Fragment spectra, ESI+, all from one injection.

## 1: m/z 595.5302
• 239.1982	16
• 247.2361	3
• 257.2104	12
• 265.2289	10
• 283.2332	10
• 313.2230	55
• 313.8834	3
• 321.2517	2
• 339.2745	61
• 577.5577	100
Ion formula probably C37H71O5+. A better scan would help confirm this. Some main peaks are unassigned, so the spectrum may be mixed. tR 60.2 min.

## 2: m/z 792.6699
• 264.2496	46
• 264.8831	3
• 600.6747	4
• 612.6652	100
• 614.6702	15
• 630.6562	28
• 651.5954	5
Composition C48H90NO7+; not identified further. A better scan would help confirm this. tR 60.3 min.

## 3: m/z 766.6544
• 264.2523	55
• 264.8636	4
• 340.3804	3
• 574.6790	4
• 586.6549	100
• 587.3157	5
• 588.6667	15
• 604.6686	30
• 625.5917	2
Composition C46H88NO7+; not identified further. A better scan would help confirm this. tR 60.3 min.

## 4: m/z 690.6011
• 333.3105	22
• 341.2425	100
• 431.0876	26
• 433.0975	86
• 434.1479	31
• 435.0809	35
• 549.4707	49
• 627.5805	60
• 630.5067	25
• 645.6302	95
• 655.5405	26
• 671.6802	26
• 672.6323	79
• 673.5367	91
Ion formula probably C43H80NO5+. Some main peaks are unassigned, so the spectrum may be mixed. tR 60.4 min.

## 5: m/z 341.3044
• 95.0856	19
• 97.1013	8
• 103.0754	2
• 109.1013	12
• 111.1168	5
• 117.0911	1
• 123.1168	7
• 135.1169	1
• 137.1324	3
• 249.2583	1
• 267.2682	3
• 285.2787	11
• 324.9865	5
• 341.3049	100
Likely the lipid MG 18:0 (C21H42O4, [M+H-H2O]+). Estimated probability 0.83. tR 60.6 min.
Peak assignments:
- 95.0856 C7H11+
- 97.1013 C7H13+
- 103.0754 C5H11O2+
- 109.1013 C8H13+
- 111.1168 C8H15+
- 117.0911 C6H13O2+
- 123.1168 C9H15+
- 135.1169 C10H15+
- 137.1324 C10H17+
- 249.2583 C18H33+ loss of C3H8O3
- 267.2682 C18H35O+ loss of C3H6O2
- 285.2787 C18H37O2+ loss of C3H4O
- 341.3049 precursor

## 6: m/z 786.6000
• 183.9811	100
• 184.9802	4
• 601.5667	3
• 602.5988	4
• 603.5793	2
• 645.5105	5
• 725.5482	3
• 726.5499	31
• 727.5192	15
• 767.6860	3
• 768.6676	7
Ion formula probably C44H85NO8P+. A better scan would help confirm this. tR 60.6 min.

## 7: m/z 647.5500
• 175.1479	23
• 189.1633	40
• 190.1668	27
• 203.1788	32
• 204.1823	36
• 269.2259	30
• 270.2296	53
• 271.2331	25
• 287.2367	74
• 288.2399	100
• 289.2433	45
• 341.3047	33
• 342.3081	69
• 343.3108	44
Ion formula probably C41H73O5+. What was isolated is the M+2 isotope of that ion. tR 60.6 min.

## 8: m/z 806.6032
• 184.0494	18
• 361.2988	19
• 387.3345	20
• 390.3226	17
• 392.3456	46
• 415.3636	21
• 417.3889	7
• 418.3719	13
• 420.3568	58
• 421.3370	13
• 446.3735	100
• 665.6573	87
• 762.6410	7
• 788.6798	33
Ion formula probably C47H85NO7P+. A better scan would help confirm this. tR 60.7 min.

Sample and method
Organism or sample type: Mus musculus
Mass spectrometer: LTQ Orbitrap Velos
Study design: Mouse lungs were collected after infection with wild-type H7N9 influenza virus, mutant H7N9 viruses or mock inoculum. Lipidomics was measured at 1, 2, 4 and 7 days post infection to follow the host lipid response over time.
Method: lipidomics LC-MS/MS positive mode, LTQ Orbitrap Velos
Time: 7 days
Material: lung
Title: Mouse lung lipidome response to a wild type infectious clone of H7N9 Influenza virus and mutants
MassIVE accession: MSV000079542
